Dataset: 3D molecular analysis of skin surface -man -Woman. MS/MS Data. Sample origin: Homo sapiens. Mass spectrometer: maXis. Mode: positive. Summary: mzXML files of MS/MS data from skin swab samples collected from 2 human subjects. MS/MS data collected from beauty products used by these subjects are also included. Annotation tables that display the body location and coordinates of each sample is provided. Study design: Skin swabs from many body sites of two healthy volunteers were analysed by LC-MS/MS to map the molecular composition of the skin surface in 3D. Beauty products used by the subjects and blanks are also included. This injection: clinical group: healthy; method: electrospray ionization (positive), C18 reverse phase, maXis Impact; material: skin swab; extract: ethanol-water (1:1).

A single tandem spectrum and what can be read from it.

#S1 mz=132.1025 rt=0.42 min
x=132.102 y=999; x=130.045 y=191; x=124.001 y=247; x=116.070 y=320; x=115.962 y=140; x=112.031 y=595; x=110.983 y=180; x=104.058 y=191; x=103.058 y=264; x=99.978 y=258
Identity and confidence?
Best ion formula, uncertain: C6H14NO2+. Some main peaks are unassigned, so the spectrum may be mixed.
